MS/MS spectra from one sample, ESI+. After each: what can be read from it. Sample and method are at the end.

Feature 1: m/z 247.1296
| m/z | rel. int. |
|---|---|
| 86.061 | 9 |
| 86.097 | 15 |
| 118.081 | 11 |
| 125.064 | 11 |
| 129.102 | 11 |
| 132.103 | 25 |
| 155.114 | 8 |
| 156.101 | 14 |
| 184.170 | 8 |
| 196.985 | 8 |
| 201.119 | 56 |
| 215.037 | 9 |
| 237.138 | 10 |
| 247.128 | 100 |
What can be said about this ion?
Ion formula probably C10H19N2O5+. This scan alone may not settle the call. Retention 1.8 min.

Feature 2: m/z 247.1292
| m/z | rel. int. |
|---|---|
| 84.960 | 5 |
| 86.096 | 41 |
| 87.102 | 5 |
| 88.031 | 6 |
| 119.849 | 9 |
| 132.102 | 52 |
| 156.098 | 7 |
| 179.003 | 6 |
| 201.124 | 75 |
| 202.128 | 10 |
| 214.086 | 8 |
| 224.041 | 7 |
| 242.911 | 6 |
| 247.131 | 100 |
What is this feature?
Precursor loses CH2O2 to 201.124. Candidate ion formulas, none certain: C10H19N2O5+, score 0.86. If right, neutral C10H18N2O5, [M+H]+. Under C10H19N2O5+: main product ions: 201.124 C9H17N2O3+, 132.102 C6H14NO2+, 86.096 C5H12N+. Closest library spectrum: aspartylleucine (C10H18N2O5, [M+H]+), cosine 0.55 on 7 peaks; too weak to name it. Retention 1.8 min.

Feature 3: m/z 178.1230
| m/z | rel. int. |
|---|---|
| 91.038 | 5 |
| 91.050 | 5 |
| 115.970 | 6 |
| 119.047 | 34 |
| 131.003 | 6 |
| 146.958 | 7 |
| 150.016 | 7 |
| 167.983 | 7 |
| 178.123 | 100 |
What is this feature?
Ion formula probably C11H16NO+. Retention 1.8 min.

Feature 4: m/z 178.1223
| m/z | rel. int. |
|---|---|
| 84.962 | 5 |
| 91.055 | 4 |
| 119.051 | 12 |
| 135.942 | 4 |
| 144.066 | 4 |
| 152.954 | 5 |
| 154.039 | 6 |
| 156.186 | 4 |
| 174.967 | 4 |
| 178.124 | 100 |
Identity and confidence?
Ion formula C11H16NO+; adduct and structure open. This scan alone may not settle the call. Retention 1.9 min.

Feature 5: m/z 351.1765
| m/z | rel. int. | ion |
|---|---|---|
| 101.021 | 9 |  |
| 140.069 | 35 |  |
| 141.069 | 11 |  |
| 143.112 | 9 |  |
| 156.064 | 10 |  |
| 189.121 | 23 |  |
| 233.125 | 17 |  |
| 251.150 | 11 |  |
| 267.134 | 71 | C13H19N2O4+ |
| 269.146 | 26 |  |
| 315.156 | 100 | C14H23N2O6+ |
| 316.170 | 22 |  |
| 333.163 | 28 |  |
| 351.178 | 22 | C14H27N2O8+ precursor |
Which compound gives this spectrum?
Ion formula probably C14H27N2O8+. Retention 2.0 min.

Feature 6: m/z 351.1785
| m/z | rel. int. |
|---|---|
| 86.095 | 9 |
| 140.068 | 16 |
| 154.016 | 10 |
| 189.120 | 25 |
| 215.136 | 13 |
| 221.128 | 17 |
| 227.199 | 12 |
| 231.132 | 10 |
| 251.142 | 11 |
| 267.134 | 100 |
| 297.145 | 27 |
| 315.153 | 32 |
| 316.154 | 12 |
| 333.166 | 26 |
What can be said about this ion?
No confident formula. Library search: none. Retention 2.0 min.

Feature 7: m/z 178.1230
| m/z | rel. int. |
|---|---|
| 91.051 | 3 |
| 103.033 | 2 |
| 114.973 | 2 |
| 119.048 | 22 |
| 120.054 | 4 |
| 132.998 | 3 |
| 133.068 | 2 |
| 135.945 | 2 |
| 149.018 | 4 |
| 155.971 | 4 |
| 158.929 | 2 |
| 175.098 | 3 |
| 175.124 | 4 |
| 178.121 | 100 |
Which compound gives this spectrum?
Ion formula probably C11H16NO+. Retention 2.0 min.

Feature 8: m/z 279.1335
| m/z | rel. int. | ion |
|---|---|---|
| 82.072 | 10 |  |
| 91.054 | 10 | C7H7+ |
| 120.081 | 100 | C8H10N+ |
| 121.083 | 15 |  |
| 132.066 | 58 | C5H10NO3+ |
| 147.074 | 10 |  |
| 187.029 | 12 |  |
| 207.058 | 15 |  |
| 211.114 | 10 |  |
| 251.076 | 21 |  |
| 254.947 | 15 |  |
| 255.970 | 10 |  |
| 277.129 | 12 |  |
| 279.135 | 77 | C14H19N2O4+ precursor |
Best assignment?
[M+H]+ of C14H18N2O4; a weak lead is NC(Cc1ccccc1)C(=O)N1CC(O)CC1C(=O)O or something close to it. Class: Carboxylic acids and derivatives. Retention 2.0 min.
Chance of each structure for C14H18N2O4 [M+H]+: NC(Cc1ccccc1)C(=O)N1CC(O)CC1C(=O)O: 67%; something else: 33%

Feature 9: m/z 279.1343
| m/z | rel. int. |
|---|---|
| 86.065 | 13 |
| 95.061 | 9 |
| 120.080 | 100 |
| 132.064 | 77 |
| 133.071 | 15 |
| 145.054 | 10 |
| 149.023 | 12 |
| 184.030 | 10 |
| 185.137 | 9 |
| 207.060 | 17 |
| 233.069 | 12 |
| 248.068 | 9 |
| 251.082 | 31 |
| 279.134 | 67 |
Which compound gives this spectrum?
[M+H]+ of C14H18N2O4; a weak lead is NC(Cc1ccccc1)C(=O)N1CC(O)CC1C(=O)O or something close to it. Retention 2.0 min.

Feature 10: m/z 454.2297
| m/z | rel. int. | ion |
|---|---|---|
| 114.056 | 4 |  |
| 155.083 | 12 |  |
| 187.111 | 26 |  |
| 188.112 | 4 |  |
| 189.088 | 17 | C7H13N2O4+ |
| 240.133 | 4 |  |
| 244.130 | 6 | C10H18N3O4+ |
| 266.115 | 11 |  |
| 286.139 | 24 | C12H20N3O5+ |
| 333.157 | 7 |  |
| 357.177 | 14 | C15H25N4O6+ |
| 379.159 | 6 |  |
| 436.177 | 5 |  |
| 454.228 | 100 | C20H32N5O7+ precursor |
Best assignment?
Likely formula C20H31N5O7 ([M+H]+, ion C20H32N5O7+). This scan alone may not settle the call. Retention 2.0 min.
Chance of each structure for C20H31N5O7 [M+H]+: CC(=O)NC(C)C(=O)NC(CCC(N)=O)C(=O)N1CCCC1C(=O)N1CCCC1C(=O)O (in silico): 16%; something else: 84%

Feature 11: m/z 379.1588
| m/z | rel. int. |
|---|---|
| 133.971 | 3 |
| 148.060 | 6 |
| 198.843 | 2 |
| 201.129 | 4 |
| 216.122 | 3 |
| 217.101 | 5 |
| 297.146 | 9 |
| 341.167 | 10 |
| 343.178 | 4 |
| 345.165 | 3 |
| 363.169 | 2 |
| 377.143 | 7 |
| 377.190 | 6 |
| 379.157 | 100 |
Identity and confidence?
Ion formula C15H24N4NaO6+; adduct and structure open. This ion alone may not settle the call. Retention 2.1 min.

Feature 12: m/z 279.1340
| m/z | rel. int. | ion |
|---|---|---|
| 93.071 | 6 |  |
| 117.074 | 5 |  |
| 120.081 | 100 | C8H10N+ |
| 121.083 | 4 |  |
| 132.065 | 52 | C5H10NO3+ |
| 133.070 | 7 |  |
| 136.074 | 6 |  |
| 189.045 | 7 |  |
| 233.072 | 21 |  |
| 247.114 | 6 |  |
| 251.083 | 19 |  |
| 260.146 | 6 |  |
| 270.072 | 5 |  |
| 279.135 | 48 | C14H19N2O4+ precursor |
Annotation?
[M+H]+ of C14H18N2O4; a weak lead is NC(Cc1ccccc1)C(=O)N1CC(O)CC1C(=O)O or something close to it. Retention 2.1 min.
Chance of each structure for C14H18N2O4 [M+H]+: NC(Cc1ccccc1)C(=O)N1CC(O)CC1C(=O)O: 68%; something else: 32%

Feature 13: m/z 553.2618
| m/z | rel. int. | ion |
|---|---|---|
| 127.087 | 24 | C6H11N2O+ |
| 155.079 | 11 |  |
| 156.085 | 5 |  |
| 171.079 | 10 | C10H9N3+• |
| 189.090 | 9 | C10H11N3O+• |
| 196.043 | 7 |  |
| 229.119 | 9 | C11H13N6+ |
| 286.139 | 23 | C12H20N3O5+ |
| 293.167 | 5 |  |
| 303.107 | 5 | C13H19O8+ |
| 341.123 | 5 | C16H21O8+ |
| 347.675 | 5 |  |
| 551.281 | 5 |  |
| 553.262 | 100 | C24H37N6O9+ precursor |
What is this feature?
Ion formula probably C24H37N6O9+. Retention 2.1 min.
Chance of each structure for C24H36N6O9 [M+H]+: NCC(=O)N1CCCC1C(=O)N1CC(O)CC1C(=O)NCC(=O)N1CCCC1C(=O)N1CC(O)CC1C(=O)O: 20%; something else: 80%

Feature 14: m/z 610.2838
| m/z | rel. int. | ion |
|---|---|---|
| 116.071 | 6 | C5H10NO2+ |
| 127.087 | 20 | C6H11N2O+ |
| 155.081 | 7 | C7H11N2O2+ |
| 171.075 | 22 | C7H11N2O3+ |
| 254.093 | 6 |  |
| 268.132 | 13 |  |
| 286.140 | 21 |  |
| 422.198 | 7 | C14H28N7O8+ |
| 456.219 | 7 | C18H30N7O7+ |
| 528.180 | 6 |  |
| 535.247 | 7 |  |
| 553.264 | 14 |  |
| 607.192 | 9 |  |
| 610.283 | 100 | C26H40N7O10+ precursor |
Which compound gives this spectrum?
Ion formula probably C26H40N7O10+. This scan alone may not settle the call. Retention 2.1 min.
Chance of each structure for C26H39N7O10 [M+H]+: NCC(=O)N1CCCC1C(=O)N1CC(O)CC1C(=O)NCC(=O)N1CCCC1C(=O)N1CC(O)CC1C(=O)NCC(=O)O: 24%; CC(O)C(N)C(=O)NC(CO)C(=O)N1CCCC1C(=O)NCC(=O)NC(Cc1ccc(O)cc1)C(=O)NC(CO)C(N)=O: 9%; something else: 67%

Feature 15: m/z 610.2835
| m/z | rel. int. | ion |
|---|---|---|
| 127.089 | 9 |  |
| 155.081 | 22 |  |
| 167.081 | 7 | C8H11N2O2+ |
| 183.076 | 3 | C8H11N2O3+ |
| 189.089 | 16 | C8H9N6+ |
| 268.129 | 4 | C12H18N3O4+ |
| 286.139 | 17 | C12H20N3O5+ |
| 325.159 | 6 |  |
| 422.206 | 5 | C24H28N3O4+ |
| 456.215 | 9 | C24H30N3O6+ |
| 535.267 | 3 |  |
| 551.041 | 3 |  |
| 600.733 | 3 |  |
| 610.282 | 100 | C26H40N7O10+ precursor |
Identity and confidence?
Ion formula probably C26H40N7O10+. This scan alone may not settle the call. Retention 2.1 min.
Chance of each structure for C26H39N7O10 [M+H]+: NCC(=O)N1CCCC1C(=O)N1CC(O)CC1C(=O)NCC(=O)N1CCCC1C(=O)N1CC(O)CC1C(=O)NCC(=O)O: 24%; CC(O)C(N)C(=O)NC(CO)C(=O)N1CCCC1C(=O)NCC(=O)NC(Cc1ccc(O)cc1)C(=O)NC(CO)C(N)=O: 9%; something else: 67%

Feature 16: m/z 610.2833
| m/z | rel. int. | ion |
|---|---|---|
| 127.087 | 11 | C6H11N2O+ |
| 143.084 | 1 |  |
| 155.083 | 8 |  |
| 189.087 | 10 | C7H13N2O4+ |
| 268.131 | 3 | C13H14N7+ |
| 286.140 | 18 |  |
| 287.147 | 2 |  |
| 325.154 | 2 | C19H21N2O3+ |
| 377.151 | 2 |  |
| 422.196 | 3 |  |
| 456.207 | 5 | C19H30N5O8+ |
| 553.261 | 2 | C24H37N6O9+ |
| 608.269 | 2 |  |
| 610.283 | 100 | C26H40N7O10+ precursor |
Best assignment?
Likely formula C26H39N7O10 ([M+H]+, ion C26H40N7O10+). Retention 2.1 min.
Chance of each structure for C26H39N7O10 [M+H]+: NCC(=O)N1CCCC1C(=O)N1CC(O)CC1C(=O)NCC(=O)N1CCCC1C(=O)N1CC(O)CC1C(=O)NCC(=O)O: 38%; CC(O)C(N)C(=O)NC(CO)C(=O)N1CCCC1C(=O)NCC(=O)NC(Cc1ccc(O)cc1)C(=O)NC(CO)C(N)=O: 14%; something else: 48%

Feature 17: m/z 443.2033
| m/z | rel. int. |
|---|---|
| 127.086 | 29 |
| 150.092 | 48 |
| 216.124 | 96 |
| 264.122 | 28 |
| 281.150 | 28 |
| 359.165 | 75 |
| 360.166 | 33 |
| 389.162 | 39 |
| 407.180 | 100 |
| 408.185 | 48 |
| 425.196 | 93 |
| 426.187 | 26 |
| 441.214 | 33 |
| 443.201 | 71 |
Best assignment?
Ion formula probably C20H31N2O9+. This scan alone may not settle the call. Retention 2.1 min.

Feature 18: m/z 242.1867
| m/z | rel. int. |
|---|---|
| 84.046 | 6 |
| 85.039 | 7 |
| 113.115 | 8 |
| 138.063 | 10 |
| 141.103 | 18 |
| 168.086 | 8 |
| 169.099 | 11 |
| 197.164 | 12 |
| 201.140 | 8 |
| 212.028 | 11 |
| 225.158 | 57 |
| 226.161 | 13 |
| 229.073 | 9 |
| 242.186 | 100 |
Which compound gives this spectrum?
Ion formula C12H24N3O2+; adduct and structure open. This scan alone may not settle the call. Retention 2.1 min.

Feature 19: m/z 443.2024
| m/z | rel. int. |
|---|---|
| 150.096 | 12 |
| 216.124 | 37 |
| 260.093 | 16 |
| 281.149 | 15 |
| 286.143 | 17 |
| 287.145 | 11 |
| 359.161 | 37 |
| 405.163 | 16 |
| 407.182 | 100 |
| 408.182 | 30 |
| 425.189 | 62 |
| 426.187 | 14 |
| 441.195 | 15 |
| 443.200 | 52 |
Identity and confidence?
Precursor loses 2 H2O to 407.182, C6H10O5 to 281.149. No confident formula. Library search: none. Retention 2.1 min.

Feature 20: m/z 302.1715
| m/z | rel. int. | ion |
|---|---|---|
| 86.061 | 8 | C4H8NO+ |
| 86.097 | 14 | C5H12N+ |
| 116.070 | 6 | C5H10NO2+ |
| 132.066 | 100 | C5H10NO3+ |
| 133.068 | 7 |  |
| 143.096 | 3 |  |
| 143.119 | 46 | C7H15N2O+ |
| 144.119 | 4 |  |
| 171.113 | 27 | C8H15N2O2+ |
| 173.052 | 4 |  |
| 302.172 | 4 | C13H24N3O5+ precursor |
Which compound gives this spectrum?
Likely formula C13H23N3O5 ([M+H]+, ion C13H24N3O5+). This scan alone may not settle the call. Retention 2.2 min.
Chance of each structure for C13H23N3O5 [M+H]+: CC(C)CC(NC(=O)CN)C(=O)N1CC(O)CC1C(=O)O: 16%; CCC(C)C(NC(=O)CN)C(=O)N1CC(O)CC1C(=O)O (in silico): 3%; something else: 81%

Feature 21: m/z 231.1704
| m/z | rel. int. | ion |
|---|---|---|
| 86.096 | 100 | C5H12N+ |
| 87.100 | 5 |  |
| 118.086 | 4 |  |
| 132.103 | 19 | C6H14NO2+ |
| 153.078 | 4 |  |
| 185.166 | 9 | C10H21N2O+ |
| 231.171 | 74 | C11H23N2O3+ precursor |
Which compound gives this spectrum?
Likely formula C11H22N2O3 ([M+H]+, ion C11H23N2O3+). This scan alone may not settle the call. Retention 2.2 min.
Chance of each structure for C11H22N2O3 [M+H]+: CCCCNCC(=O)NC(C(=O)O)C(C)C: 30%; H-Ile-Val-OH, CCC(C)C(N)C(=O)NC(C(=O)O)C(C)C: 3%; Valylleucine, CC(C)CC(NC(=O)C(N)C(C)C)C(=O)O: 3%; something else: 64%

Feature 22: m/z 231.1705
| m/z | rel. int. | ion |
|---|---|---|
| 86.097 | 69 | C5H12N+ |
| 87.100 | 4 |  |
| 116.070 | 4 | C5H10NO2+ |
| 117.073 | 3 |  |
| 118.088 | 3 |  |
| 132.102 | 31 | C6H14NO2+ |
| 133.103 | 3 |  |
| 185.167 | 18 |  |
| 231.171 | 100 | C11H23N2O3+ precursor |
Best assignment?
Likely formula C11H22N2O3 ([M+H]+, ion C11H23N2O3+). This scan alone may not settle the call. Retention 2.2 min.
Chance of each structure for C11H22N2O3 [M+H]+: Valylleucine, CC(C)CC(NC(=O)C(N)C(C)C)C(=O)O: 7%; ValylIsoleucine, CCC(C)C(NC(=O)C(N)C(C)C)C(=O)O: 6%; Leucylvaline, CC(C)CC(N)C(=O)NC(C(=O)O)C(C)C: 5%; CCCCNCC(=O)NC(C(=O)O)C(C)C: 3%; 2-(5-aminopentanoylamino)-4-methylpentanoic acid, CC(C)CC(NC(=O)CCCCN)C(=O)O: 3%; something else: 76%

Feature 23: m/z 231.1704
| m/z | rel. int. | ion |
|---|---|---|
| 86.097 | 100 | C5H12N+ |
| 87.100 | 6 |  |
| 117.073 | 3 |  |
| 118.087 | 7 | C5H12NO2+ |
| 185.165 | 8 | C10H21N2O+ |
| 231.171 | 74 | C11H23N2O3+ precursor |
Identity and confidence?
[M+H]+ of C11H22N2O3; probably ValylIsoleucine, CCC(C)C(NC(=O)C(N)C(C)C)C(=O)O or a near isomer. This scan alone may not settle the call. Retention 2.3 min.

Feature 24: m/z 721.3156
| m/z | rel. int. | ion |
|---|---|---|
| 165.101 | 8 |  |
| 189.088 | 35 |  |
| 211.108 | 10 | C10H15N2O3+ |
| 266.115 | 20 |  |
| 286.140 | 95 |  |
| 287.140 | 16 | C16H19N2O3+ |
| 333.159 | 22 | C21H21N2O2+ |
| 379.156 | 27 |  |
| 408.184 | 26 |  |
| 436.183 | 26 | C19H26N5O7+ |
| 456.204 | 10 | C14H30N7O10+ |
| 533.244 | 9 | C22H37N4O11+ |
| 553.257 | 33 |  |
| 721.313 | 100 |  |
Best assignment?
Likely formula C31H44N8O12 ([M+H]+, ion C31H45N8O12+). Retention 2.3 min.
Chance of each structure for C31H44N8O12 [M+H]+: O=C(O)CNC(=O)C1CC(O)CN1C(=O)C1CCCN1C(=O)CNC(=O)C1CC(O)CN1C(=O)C1CCCN1C(=O)CNC(=O)C1CCC(=O)N1 (in silico): 10%; something else: 90%

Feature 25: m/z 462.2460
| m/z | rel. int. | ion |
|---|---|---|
| 132.062 | 18 |  |
| 212.130 | 20 |  |
| 221.126 | 29 |  |
| 230.138 | 100 | C11H20NO4+ |
| 248.148 | 15 | C11H22NO5+ |
| 249.124 | 16 | C13H17N2O3+ |
| 269.147 | 20 |  |
| 378.201 | 28 | C19H28N3O5+ |
| 380.183 | 26 |  |
| 426.223 | 81 | C20H32N3O7+ |
| 427.220 | 16 |  |
| 444.235 | 31 | C20H34N3O8+ |
| 445.236 | 14 |  |
| 462.244 | 89 | C20H36N3O9+ precursor |
Which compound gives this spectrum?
Likely formula C20H35N3O9 ([M+H]+, ion C20H36N3O9+). This scan alone may not settle the call. Retention 2.3 min.
Chance of each structure for C20H35N3O9 [M+H]+: CCC(C)C(NCC(=O)C(O)C(O)C(O)CO)C(=O)N1CCCC1C(=O)NC(C)C(=O)O (in silico): 7%; CC(C)CC(NCC(=O)C(O)C(O)C(O)CO)C(=O)N1CCCC1C(=O)NC(C)C(=O)O (in silico): 6%; something else: 87%

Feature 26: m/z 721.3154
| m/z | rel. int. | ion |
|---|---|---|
| 165.103 | 12 | C9H13N2O+ |
| 189.087 | 24 | C7H13N2O4+ |
| 266.114 | 19 |  |
| 268.127 | 7 |  |
| 286.140 | 100 |  |
| 287.139 | 12 | C16H19N2O3+ |
| 333.154 | 16 | C15H25O8+ |
| 379.160 | 13 |  |
| 408.188 | 13 | C18H26N5O6+ |
| 436.182 | 18 |  |
| 456.202 | 10 | C25H30NO7+ |
| 533.238 | 7 |  |
| 553.262 | 26 |  |
| 721.311 | 84 | C31H45N8O12+ precursor |
Identity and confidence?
Likely formula C31H44N8O12 ([M+H]+, ion C31H45N8O12+). Retention 2.3 min.
Chance of each structure for C31H44N8O12 [M+H]+: O=C(O)CNC(=O)C1CC(O)CN1C(=O)C1CCCN1C(=O)CNC(=O)C1CC(O)CN1C(=O)C1CCCN1C(=O)CNC(=O)C1CCC(=O)N1 (in silico): 10%; something else: 90%

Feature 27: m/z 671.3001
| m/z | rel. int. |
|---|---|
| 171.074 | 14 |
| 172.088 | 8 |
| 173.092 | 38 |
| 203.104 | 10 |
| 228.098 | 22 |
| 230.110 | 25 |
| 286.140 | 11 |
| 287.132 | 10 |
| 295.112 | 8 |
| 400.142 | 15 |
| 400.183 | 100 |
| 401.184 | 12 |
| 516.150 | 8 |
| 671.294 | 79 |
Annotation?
Small ions: 173.092 C7H13N2O3+. No confident formula. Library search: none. Retention 2.3 min.

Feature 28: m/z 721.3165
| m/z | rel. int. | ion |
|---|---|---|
| 189.087 | 25 | C7H13N2O4+ |
| 266.114 | 12 |  |
| 267.118 | 9 |  |
| 286.141 | 84 |  |
| 287.145 | 18 |  |
| 333.157 | 17 |  |
| 379.161 | 18 |  |
| 408.189 | 14 | C18H26N5O6+ |
| 436.181 | 44 |  |
| 437.187 | 10 |  |
| 456.213 | 15 | C24H30N3O6+ |
| 533.230 | 10 |  |
| 553.259 | 30 |  |
| 721.319 | 100 | C31H45N8O12+ precursor |
Best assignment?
Likely formula C31H44N8O12 ([M+H]+, ion C31H45N8O12+). Retention 2.3 min.
Chance of each structure for C31H44N8O12 [M+H]+: O=C(O)CNC(=O)C1CC(O)CN1C(=O)C1CCCN1C(=O)CNC(=O)C1CC(O)CN1C(=O)C1CCCN1C(=O)CNC(=O)C1CCC(=O)N1 (in silico): 10%; something else: 90%

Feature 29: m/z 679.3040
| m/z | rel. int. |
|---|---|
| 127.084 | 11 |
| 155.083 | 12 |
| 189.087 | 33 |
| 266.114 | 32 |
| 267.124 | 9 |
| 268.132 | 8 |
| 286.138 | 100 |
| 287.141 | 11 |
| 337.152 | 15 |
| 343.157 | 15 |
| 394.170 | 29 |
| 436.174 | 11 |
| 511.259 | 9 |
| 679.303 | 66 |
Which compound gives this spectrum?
Ion formula probably C27H51O19+. This scan alone may not settle the call. Retention 2.3 min.

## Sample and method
Sample origin: Homo sapiens
Instrument: maXis
Study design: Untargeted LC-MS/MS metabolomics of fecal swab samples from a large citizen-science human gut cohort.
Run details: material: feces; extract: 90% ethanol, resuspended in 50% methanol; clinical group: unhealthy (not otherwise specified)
Title: AmericanGut3K dataset
MassIVE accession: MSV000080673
